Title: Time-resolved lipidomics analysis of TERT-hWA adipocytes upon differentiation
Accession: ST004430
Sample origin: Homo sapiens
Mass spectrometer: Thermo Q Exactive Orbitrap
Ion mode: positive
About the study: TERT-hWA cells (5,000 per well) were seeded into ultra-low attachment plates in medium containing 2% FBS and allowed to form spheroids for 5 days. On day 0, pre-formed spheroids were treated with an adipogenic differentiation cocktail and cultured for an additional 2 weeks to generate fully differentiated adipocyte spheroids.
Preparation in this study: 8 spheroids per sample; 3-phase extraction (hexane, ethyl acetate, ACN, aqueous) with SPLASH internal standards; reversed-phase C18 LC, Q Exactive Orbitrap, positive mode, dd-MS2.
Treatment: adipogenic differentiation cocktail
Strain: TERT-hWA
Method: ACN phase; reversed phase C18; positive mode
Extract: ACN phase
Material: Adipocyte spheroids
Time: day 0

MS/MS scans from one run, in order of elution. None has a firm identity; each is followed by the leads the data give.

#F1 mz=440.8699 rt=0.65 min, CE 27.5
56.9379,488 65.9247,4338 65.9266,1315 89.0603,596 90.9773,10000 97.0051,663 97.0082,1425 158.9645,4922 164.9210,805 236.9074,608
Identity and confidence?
Likely inorganic or metal-containing ion.

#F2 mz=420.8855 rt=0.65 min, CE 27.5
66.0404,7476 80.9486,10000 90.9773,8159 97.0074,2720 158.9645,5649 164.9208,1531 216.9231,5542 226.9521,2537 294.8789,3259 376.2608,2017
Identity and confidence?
Likely inorganic or metal-containing ion.

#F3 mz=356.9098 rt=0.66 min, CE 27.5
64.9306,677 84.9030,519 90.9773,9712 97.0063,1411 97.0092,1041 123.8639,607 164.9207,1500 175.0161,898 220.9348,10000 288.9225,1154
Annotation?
Likely inorganic or metal-containing ion. A better scan would help confirm this.

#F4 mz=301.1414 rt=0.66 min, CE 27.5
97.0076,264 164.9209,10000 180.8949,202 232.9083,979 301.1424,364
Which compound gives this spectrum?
Ion formula C16H22NaO4+; adduct and structure open. This ion alone may not settle the call. Much of the strong signal is not assigned to this ion. The spectrum may be mixed.

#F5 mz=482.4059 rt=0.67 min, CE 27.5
80.9486,2170 89.0604,10000 90.9772,4500 97.0078,2991 133.0863,9888 149.1180,1531(C7H17O3+) 177.1125,3206 220.9356,1998 283.1756,4097(C12H27O7+) 288.9235,1879
Annotation?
Ion C25H56NO7+, likely [M+NH4]+ of C25H52O7; structure open. Likely class: Organooxygen compounds.
Chance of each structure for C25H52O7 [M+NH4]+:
- CCCCCCCCCCCCCOCCOCCOCCOCCOCCOCCO (33%)
- CCCCCCCCCCCC(C)OCCOCCOCCOCCOCCOCCO (in silico) (4%)
- something else (63%)

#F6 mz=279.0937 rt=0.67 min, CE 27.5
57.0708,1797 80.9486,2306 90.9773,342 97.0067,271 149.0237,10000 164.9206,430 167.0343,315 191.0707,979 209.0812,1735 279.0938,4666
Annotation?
Best ion formula, uncertain: C18H16OP+. Much of the strong signal is not assigned to this ion. The spectrum may be mixed.

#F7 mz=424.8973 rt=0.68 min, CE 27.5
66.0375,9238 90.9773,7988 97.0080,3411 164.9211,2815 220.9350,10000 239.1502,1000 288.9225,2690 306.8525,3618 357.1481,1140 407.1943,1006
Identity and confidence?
Likely inorganic or metal-containing ion.

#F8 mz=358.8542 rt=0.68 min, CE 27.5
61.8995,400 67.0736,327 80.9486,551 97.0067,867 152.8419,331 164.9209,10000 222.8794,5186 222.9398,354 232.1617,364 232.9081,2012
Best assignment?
Likely inorganic or metal-containing ion. The spectrum may be mixed.

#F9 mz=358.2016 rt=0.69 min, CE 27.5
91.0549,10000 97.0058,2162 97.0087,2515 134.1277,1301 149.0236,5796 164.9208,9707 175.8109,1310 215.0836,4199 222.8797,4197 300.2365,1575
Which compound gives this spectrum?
Best ion formula, uncertain: C21H28NO4+. A better scan would help confirm this. Much of the strong signal is not assigned to this ion.

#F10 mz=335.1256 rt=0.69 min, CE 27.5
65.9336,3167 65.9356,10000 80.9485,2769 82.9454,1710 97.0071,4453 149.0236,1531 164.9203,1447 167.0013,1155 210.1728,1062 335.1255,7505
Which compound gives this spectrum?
Ion formula C19H20NaO4+; adduct and structure open. This ion alone may not settle the call. Much of the strong signal is not assigned to this ion.

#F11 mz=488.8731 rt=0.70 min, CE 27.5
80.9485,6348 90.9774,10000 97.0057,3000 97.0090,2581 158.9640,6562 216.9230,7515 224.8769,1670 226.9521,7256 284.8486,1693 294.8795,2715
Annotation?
Likely inorganic or metal-containing ion.

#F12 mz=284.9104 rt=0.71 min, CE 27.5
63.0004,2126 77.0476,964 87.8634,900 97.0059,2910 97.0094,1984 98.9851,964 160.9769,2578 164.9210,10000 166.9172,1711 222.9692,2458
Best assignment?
Likely inorganic or metal-containing ion. The spectrum may be mixed.

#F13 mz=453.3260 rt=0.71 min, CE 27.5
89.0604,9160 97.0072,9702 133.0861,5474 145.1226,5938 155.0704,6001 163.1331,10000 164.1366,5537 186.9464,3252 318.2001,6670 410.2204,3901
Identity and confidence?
Ion formula C22H46NO8+; adduct and structure open. What was isolated is the M+1 isotope of that ion.

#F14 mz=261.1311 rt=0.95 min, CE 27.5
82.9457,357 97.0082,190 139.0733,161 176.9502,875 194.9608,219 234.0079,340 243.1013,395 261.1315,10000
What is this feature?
Ion formula C10H22NaO6+; adduct and structure open. A better scan would help confirm this. The spectrum may be mixed.

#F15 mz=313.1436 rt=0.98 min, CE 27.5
80.9486,4221 91.0549,10000(C7H7+) 97.0060,549 138.9068,342 149.0237,2593(C8H5O3+) 159.0210,711 191.0709,401(C11H11O3+) 209.0813,566(C11H13O4+) 215.0839,565 313.1428,380(C19H21O4+ (precursor))
Best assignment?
[M+H]+ of C19H20O4; a weak lead is Benzyl butyl phthalate, CCCCOC(=O)c1ccccc1C(=O)OCc1ccccc1 or something close to it. Likely class: Benzene and substituted derivatives. A better scan would help confirm this. The spectrum may be mixed.
Chance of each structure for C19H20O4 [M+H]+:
- Benzyl butyl phthalate, CCCCOC(=O)c1ccccc1C(=O)OCc1ccccc1 (35%)
- something else (65%)

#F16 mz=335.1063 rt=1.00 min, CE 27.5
80.9485,3845 82.9456,2023 90.9773,1217 97.0057,589 97.0089,654 114.0378,1057(C5H8NS+) 160.0430,10000(C6H10NO2S+) 176.0710,7598(C10H10NO2+) 293.1282,894 317.2097,551
What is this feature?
Likely Penicillin G, CC1(C)SC2C(NC(=O)Cc3ccccc3)C(=O)N2C1C(=O)O or a close isomer (C16H18N2O4S, [M+H]+). Likely class: Peptidomimetics. The spectrum may be mixed.
Chance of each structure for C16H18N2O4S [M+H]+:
- Penicillin G, CC1(C)SC2C(NC(=O)Cc3ccccc3)C(=O)N2C1C(=O)O (78%)
- CC1(C)SC(C2N=C(Cc3ccccc3)OC2=O)NC1C(=O)O (9%)
- something else (13%)

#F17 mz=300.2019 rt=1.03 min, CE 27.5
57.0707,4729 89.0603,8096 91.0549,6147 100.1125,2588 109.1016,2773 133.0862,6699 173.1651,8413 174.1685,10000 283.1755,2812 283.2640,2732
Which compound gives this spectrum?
Best ion formula, uncertain: C12H30NO7+. A better scan would help confirm this. The spectrum may be mixed.

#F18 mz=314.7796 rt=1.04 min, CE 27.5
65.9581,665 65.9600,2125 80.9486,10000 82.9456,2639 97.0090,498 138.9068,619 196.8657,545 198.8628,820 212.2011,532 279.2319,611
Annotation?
Likely inorganic or metal-containing ion. The spectrum may be mixed.

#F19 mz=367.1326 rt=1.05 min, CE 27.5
70.0660,527(C4H8N+) 90.0556,2209(C3H8NO2+) 91.0547,551(C7H7+ benzyl/tropylium) 97.0089,632 116.0711,1000(C5H10NO2+) 160.0430,10000(C6H10NO2S+ from *C1NC(C(=O)O)C(C)(C)S1) 176.0708,908(C10H10NO2+) 217.0643,3723(C8H13N2O3S+) 220.0429,1022(C11H10NO2S+) 335.1060,1372(C16H19N2O4S+)
What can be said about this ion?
[M+H]+ of C17H22N2O5S, probably COC(=O)C(NC(=O)Cc1ccccc1)C1NC(C(=O)O)C(C)(C)S1. Likely class: Carboxylic acids and derivatives.
Chance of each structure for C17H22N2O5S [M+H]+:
- COC(=O)C(NC(=O)Cc1ccccc1)C1NC(C(=O)O)C(C)(C)S1 (71%)
- something else (29%)

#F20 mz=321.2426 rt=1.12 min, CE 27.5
85.0655,5063(C5H9O+) 93.0705,4917(C7H9+) 97.0069,3726 99.0447,3269(C5H7O2+) 119.0861,5342(C9H11+) 121.1016,6685(C9H13+) 133.1016,4377(C10H13+) 135.1171,4578(C10H15+) 159.1173,3464(C12H15+) 175.1486,10000(C13H19+)
What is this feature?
Ion C20H33O3+, likely [M+H]+ of C20H32O3; structure open.

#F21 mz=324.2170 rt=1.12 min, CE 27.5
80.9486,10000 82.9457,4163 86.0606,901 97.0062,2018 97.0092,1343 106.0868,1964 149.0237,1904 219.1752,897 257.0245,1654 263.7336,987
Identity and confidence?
Ion formula C18H30NO4+; adduct and structure open. A better scan would help confirm this. Much of the strong signal is not assigned to this ion.

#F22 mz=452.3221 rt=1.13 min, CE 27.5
80.9487,2910 89.0604,8057(C4H9O2+) 133.0862,3889(C6H13O3+) 145.1226,8481(C8H17O2+ from *CCOCCOCCCC) 149.1175,1906(C7H17O3+) 155.0706,6392(C8H11O3+) 163.1331,10000(C8H19O3+ from *OCCOCCOCCCC) 217.1073,3254(C10H17O5+) 239.1491,2206(C10H23O6+) 317.1961,3755
Identity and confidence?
[M+NH4]+ of C22H42O8, probably Bis[2-(2-butoxyethoxy)ethyl] hexandioate, CCCCOCCOCCOC(=O)CCCCC(=O)OCCOCCOCCCC.
Chance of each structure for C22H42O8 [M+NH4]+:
- Bis[2-(2-butoxyethoxy)ethyl] hexandioate, CCCCOCCOCCOC(=O)CCCCC(=O)OCCOCCOCCCC (71%)
- something else (29%)

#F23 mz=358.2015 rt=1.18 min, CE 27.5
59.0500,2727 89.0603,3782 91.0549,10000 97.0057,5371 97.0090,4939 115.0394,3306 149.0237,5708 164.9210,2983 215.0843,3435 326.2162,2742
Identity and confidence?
Best ion formula, uncertain: C21H28NO4+. Much of the strong signal is not assigned to this ion.

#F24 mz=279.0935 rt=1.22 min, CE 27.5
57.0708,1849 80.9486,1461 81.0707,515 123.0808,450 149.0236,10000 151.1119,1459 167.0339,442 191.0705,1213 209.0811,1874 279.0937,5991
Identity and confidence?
Best ion formula, uncertain: C18H16OP+. A better scan would help confirm this. Much of the strong signal is not assigned to this ion. The spectrum may be mixed.

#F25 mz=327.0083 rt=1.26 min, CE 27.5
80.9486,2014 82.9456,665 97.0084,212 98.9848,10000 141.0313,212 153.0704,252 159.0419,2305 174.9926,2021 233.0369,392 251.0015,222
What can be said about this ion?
Best ion formula, uncertain: C9H19Cl3O4P+. The spectrum may be mixed.

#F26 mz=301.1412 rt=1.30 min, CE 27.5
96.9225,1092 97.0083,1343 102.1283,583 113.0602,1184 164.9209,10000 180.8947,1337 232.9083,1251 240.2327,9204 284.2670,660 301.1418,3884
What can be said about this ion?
Best ion formula, uncertain: C16H22NaO4+. A better scan would help confirm this. Much of the strong signal is not assigned to this ion. The spectrum may be mixed.

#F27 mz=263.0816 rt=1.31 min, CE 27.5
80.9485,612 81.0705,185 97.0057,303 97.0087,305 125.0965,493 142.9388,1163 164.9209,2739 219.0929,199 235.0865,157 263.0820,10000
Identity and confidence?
Fragments with one fitting formula: 125.0965 C8H13O+, 81.0705 C6H9+.

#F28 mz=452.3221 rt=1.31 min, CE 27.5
80.9486,2883 89.0604,8633(C4H9O2+) 107.0708,1903(C4H11O3+) 133.0863,3059(C6H13O3+) 145.1226,8384(C8H17O2+ from *CCOCCOCCCC) 155.0704,6484(C8H11O3+) 163.1331,10000(C8H19O3+ from *OCCOCCOCCCC) 217.1070,2695(C10H17O5+) 255.1598,2266 317.1964,3262
Best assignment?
[M+NH4]+ of C22H42O8, probably Bis[2-(2-butoxyethoxy)ethyl] hexandioate, CCCCOCCOCCOC(=O)CCCCC(=O)OCCOCCOCCCC.
Chance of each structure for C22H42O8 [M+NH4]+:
- Bis[2-(2-butoxyethoxy)ethyl] hexandioate, CCCCOCCOCCOC(=O)CCCCC(=O)OCCOCCOCCCC (71%)
- something else (29%)

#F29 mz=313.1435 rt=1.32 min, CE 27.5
57.0707,329 66.0560,601 66.0579,558 80.9486,978 91.0549,10000(C7H7+) 97.0068,383 149.0236,3220(C8H5O3+) 159.0206,484 191.0706,434(C11H11O3+) 215.0839,565
Identity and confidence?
Likely Benzyl butyl phthalate, CCCCOC(=O)c1ccccc1C(=O)OCc1ccccc1 or a close isomer (C19H20O4, [M+H]+). Likely class: Benzene and substituted derivatives.
Chance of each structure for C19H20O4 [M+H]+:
- Benzyl butyl phthalate, CCCCOC(=O)c1ccccc1C(=O)OCc1ccccc1 (82%)
- something else (18%)

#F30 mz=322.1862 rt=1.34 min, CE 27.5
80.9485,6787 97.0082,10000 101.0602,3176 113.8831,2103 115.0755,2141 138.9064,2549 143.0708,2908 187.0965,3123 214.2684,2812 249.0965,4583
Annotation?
Fragments with one fitting formula: 143.0708 C7H11O3+, 115.0755 C6H11O2+, 101.0602 C5H9O2+. The spectrum may be mixed.

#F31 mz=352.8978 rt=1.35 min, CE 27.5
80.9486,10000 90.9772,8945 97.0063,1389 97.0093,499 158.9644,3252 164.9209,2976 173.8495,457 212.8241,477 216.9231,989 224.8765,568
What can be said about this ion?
Likely inorganic or metal-containing ion.

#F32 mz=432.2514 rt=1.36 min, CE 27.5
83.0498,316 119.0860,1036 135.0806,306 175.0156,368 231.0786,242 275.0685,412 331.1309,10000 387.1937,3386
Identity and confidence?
Candidate ion formulas, none certain: C21H39NO6P+ (score 0.85, explains 100%). The first would be C21H38NO6P as [M+H]+. Under C21H39NO6P+: fragment formulas: 387.1937 C19H32O6P+, 331.1309 C15H24O6P+, 275.0685 C11H16O6P+, 119.0860 C9H11+. Precursor loses C2H7N to 387.1937.

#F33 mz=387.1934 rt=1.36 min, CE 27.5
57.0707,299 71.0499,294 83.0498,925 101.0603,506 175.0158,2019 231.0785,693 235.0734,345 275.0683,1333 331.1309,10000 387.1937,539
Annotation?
Best ion formula, uncertain: C21H27N2O5+.

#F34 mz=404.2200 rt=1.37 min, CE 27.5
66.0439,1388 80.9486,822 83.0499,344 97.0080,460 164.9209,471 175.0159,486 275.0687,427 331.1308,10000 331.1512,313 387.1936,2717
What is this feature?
Likely metal adduct ion.
